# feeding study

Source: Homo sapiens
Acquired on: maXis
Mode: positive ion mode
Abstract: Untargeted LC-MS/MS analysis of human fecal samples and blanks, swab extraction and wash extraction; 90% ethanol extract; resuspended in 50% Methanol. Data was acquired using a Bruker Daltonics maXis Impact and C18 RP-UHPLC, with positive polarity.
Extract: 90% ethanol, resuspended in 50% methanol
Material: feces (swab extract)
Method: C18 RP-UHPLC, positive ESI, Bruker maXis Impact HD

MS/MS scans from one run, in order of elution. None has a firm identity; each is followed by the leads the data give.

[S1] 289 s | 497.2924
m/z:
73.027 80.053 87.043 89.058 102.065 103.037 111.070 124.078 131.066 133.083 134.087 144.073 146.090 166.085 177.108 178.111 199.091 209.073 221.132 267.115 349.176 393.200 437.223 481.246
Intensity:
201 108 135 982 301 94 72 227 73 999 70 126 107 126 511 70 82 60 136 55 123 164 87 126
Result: By mass alone: 102.065 C3H8N3O+, 89.058 C4H9O2+, 73.027 C3H5O2+.

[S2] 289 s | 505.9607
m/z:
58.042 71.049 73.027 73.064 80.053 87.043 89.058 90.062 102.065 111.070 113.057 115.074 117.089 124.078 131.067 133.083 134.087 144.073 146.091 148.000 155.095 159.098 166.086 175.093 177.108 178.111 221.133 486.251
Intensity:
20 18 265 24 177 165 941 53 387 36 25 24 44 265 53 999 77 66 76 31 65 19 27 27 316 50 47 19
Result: By mass alone: 102.065 C3H8N3O+, 87.043 C4H7O2+, 73.027 C3H5O2+.

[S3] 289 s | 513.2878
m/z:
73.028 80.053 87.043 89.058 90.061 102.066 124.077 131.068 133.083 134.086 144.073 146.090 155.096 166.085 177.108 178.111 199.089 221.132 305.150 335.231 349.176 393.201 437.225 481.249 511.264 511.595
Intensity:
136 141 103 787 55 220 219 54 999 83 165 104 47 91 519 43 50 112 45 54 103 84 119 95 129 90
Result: By mass alone: 87.043 C4H7O2+, 73.028 C3H5O2+.

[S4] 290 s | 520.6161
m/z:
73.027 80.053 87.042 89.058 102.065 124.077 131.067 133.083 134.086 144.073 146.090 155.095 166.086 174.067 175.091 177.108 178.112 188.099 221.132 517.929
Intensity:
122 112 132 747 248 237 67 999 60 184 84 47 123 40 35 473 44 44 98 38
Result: By mass alone: 124.077 C7H10NO+, 102.065 C3H8N3O+, 73.027 C3H5O2+.

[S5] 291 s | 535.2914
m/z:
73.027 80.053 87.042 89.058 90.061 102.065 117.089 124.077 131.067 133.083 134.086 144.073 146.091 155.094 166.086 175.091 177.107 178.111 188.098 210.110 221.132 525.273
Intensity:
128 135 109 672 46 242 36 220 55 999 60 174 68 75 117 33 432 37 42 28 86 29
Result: By mass alone: 102.065 C3H8N3O+, 73.027 C3H5O2+.

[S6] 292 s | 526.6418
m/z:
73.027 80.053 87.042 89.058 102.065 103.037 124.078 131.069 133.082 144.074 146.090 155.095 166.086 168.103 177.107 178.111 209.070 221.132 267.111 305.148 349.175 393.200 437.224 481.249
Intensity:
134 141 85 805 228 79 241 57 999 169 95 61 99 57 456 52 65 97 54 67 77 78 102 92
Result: By mass alone: 102.065 C3H8N3O+, 73.027 C3H5O2+.

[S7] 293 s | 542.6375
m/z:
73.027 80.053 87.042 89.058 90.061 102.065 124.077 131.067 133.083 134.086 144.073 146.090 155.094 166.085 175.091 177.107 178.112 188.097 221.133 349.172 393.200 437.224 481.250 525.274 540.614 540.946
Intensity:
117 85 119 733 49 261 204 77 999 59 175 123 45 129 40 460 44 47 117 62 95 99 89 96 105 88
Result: By mass alone: 102.065 C3H8N3O+, 73.027 C3H5O2+.

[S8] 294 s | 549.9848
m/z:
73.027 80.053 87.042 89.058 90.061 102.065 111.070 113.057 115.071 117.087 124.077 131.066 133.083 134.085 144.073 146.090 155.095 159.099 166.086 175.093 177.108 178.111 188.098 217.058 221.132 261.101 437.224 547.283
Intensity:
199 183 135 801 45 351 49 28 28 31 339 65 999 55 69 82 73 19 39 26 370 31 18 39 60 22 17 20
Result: By mass alone: 102.065 C3H8N3O+, 73.027 C3H5O2+.

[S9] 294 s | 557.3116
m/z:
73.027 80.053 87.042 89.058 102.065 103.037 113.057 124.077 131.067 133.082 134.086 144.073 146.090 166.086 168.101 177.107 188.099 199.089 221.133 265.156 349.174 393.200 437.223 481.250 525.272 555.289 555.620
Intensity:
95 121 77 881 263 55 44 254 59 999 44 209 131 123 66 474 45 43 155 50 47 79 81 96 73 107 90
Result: By mass alone: 102.065 C3H8N3O+, 73.027 C3H5O2+.

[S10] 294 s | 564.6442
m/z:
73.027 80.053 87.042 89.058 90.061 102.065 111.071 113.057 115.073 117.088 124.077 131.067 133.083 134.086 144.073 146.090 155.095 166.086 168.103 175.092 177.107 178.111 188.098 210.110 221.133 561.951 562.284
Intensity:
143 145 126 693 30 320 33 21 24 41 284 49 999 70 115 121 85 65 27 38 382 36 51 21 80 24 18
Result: By mass alone: 102.065 C3H8N3O+, 73.027 C3H5O2+.

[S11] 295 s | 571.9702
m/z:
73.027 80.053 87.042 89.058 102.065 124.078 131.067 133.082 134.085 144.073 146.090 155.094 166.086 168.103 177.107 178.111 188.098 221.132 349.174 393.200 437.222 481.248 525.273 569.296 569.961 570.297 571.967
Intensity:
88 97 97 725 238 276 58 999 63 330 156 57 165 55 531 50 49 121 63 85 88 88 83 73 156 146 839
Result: By mass alone: 102.065 C3H8N3O+, 73.027 C3H5O2+.

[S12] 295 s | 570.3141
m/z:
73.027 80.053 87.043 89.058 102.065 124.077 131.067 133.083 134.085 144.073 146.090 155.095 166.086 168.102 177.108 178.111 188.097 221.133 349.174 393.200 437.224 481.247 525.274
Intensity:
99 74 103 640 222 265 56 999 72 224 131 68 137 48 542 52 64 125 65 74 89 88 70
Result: Tentative composition C29H48NO8S+. This scan alone may not settle the call. Some main peaks are unassigned, so the spectrum may be mixed.

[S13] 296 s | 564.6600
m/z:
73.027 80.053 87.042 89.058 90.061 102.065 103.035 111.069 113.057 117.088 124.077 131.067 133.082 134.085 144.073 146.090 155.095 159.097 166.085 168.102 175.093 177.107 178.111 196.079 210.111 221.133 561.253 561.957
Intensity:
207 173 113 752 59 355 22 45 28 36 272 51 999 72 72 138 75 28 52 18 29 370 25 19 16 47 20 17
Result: By mass alone: 102.065 C3H8N3O+, 73.027 C3H5O2+.

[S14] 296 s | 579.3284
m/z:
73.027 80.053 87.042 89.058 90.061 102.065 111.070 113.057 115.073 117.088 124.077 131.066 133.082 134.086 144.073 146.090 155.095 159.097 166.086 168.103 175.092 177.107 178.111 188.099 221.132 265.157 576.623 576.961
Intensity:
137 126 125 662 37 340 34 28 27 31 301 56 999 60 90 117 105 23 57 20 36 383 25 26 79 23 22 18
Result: By mass alone: 102.065 C3H8N3O+, 73.027 C3H5O2+.

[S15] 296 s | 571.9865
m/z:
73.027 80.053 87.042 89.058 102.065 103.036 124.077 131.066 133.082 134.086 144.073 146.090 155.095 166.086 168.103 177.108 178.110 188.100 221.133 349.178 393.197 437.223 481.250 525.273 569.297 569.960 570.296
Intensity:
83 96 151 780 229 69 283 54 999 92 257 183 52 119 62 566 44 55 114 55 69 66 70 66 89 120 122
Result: By mass alone: 102.065 C3H8N3O+, 73.027 C3H5O2+.

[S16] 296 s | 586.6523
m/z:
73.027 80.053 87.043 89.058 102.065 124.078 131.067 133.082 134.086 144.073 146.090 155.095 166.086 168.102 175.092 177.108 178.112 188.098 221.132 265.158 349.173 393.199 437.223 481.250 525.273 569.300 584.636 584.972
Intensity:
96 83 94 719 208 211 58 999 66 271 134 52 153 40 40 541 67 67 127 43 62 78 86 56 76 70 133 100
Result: By mass alone: 102.065 C3H8N3O+, 73.027 C3H5O2+.

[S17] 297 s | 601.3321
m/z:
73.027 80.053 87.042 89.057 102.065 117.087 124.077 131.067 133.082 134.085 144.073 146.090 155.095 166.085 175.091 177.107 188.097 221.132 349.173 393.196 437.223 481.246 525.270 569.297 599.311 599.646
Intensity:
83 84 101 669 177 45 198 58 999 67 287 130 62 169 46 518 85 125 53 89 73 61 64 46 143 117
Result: By mass alone: 102.065 C3H8N3O+, 73.027 C3H5O2+.

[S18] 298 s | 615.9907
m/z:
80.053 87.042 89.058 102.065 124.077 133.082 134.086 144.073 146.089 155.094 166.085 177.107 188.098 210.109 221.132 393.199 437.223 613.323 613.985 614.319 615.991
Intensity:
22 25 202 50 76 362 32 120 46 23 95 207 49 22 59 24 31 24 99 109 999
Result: By mass alone: 124.077 C7H10NO+, 102.065 C3H8N3O+.

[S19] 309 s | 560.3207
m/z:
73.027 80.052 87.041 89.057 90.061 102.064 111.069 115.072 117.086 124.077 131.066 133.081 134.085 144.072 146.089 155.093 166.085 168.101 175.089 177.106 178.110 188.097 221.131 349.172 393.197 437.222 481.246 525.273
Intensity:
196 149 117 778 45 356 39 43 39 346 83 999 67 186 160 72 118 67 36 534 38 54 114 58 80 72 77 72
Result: Composition C29H47NNaO8+; not identified further. Another ion of the same compound would help confirm this. Some main peaks are unassigned, so the spectrum may be mixed.
